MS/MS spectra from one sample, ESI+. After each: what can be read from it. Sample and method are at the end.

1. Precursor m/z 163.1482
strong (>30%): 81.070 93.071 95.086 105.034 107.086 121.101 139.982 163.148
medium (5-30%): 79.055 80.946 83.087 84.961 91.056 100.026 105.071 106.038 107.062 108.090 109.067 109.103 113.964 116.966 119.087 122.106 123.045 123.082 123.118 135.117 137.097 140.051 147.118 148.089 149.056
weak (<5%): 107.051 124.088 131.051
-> The ion is C12H19+. RT 4.3 min.

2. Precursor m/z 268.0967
strong (>30%): 268.097 [C16H14NO3+ precursor]
medium (5-30%): 212.107 [C14H14NO+ (loss of C2O2)]
weak (<5%): 81.070 [C6H9+ (loss of C10H5NO3)] 85.065 93.070 [C7H9+ (loss of C9H5NO3)] 95.086 97.065 105.070 [C8H9+ (loss of C8H5NO3)] 107.086 109.101 121.101 123.117 125.096 133.101 135.117 137.096 147.117 149.132 184.112 [C13H14N+ (loss of C3O3)] 185.116 213.110 223.169 233.153 233.190 240.101 251.164 251.200
-> The ion is C16H14NO3+. Likely class: Coumarins and derivatives. RT 4.3 min.
Structure candidates, most likely first: Coumarin 343, O=C(O)c1cc2cc3c4c(c2oc1=O)CCCN4CCC3 as [M+H-H2O]+, p=0.30; Cc1cc(=O)oc2c1c(=O)n1c3c(cccc23)CCC1 as [M+H]+, p=0.05; something else, p=0.65

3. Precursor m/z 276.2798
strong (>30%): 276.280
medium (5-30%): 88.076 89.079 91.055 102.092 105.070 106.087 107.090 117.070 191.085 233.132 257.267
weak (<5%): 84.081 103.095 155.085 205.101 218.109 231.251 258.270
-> No confident formula. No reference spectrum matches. RT 4.4 min.

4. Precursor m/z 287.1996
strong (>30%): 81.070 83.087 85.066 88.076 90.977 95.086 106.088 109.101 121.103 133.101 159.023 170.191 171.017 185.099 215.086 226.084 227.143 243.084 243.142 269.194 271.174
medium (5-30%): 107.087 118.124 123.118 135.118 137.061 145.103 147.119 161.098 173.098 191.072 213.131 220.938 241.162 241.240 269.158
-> Low-mass fragments fit 170.191 C11H24N+, 133.101 C10H13+, 109.101 C8H13+, 95.086 C7H11+, 81.070 C6H9+. No confident formula. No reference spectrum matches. RT 4.4 min.

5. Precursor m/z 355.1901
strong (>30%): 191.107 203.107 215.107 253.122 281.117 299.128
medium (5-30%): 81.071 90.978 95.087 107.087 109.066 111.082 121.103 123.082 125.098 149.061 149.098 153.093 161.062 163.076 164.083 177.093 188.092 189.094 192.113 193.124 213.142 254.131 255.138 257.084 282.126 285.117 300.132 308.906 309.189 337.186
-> Mass differences fit C4H8 to 299.128. Candidate ion formulas, none certain: C22H27O4+, score 0.87. Under C22H27O4+: peaks explained: 299.128 C18H19O4+, 281.117 C18H17O3+, 255.138 C17H19O2+, 253.122 C17H17O2+, 215.107 C14H15O2+, 203.107 C13H15O2+, 191.107 C12H15O2+, 163.076 C10H11O2+, 109.066 C7H9O+. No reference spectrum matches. RT 4.4 min.

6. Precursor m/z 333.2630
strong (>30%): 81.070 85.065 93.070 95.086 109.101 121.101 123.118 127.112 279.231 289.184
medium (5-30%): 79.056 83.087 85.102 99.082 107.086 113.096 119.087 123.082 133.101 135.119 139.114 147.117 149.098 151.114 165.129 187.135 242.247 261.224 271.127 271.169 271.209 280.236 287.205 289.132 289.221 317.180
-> C18H37O5+; most likely C18H36O5 as [M+H]+. No structure assigned. RT 4.5 min.

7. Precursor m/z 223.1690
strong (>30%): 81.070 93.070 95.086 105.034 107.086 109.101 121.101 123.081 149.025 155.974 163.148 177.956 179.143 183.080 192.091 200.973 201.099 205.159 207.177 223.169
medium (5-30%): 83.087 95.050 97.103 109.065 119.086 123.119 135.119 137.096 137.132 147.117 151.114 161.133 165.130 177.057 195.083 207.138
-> The ion is C14H23O2+. RT 4.5 min.

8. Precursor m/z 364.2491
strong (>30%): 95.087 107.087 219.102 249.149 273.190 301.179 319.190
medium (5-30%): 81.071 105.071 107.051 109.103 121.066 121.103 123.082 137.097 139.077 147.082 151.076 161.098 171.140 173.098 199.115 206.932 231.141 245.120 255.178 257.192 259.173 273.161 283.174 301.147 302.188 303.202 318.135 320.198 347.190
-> Best ion formula, uncertain: C21H34NO4+. RT 4.5 min.

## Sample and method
MS platform: Orbitrap (Q-Exactive)
Study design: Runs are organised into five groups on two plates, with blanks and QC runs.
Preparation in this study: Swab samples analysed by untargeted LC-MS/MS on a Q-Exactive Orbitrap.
Run type: pooled QC
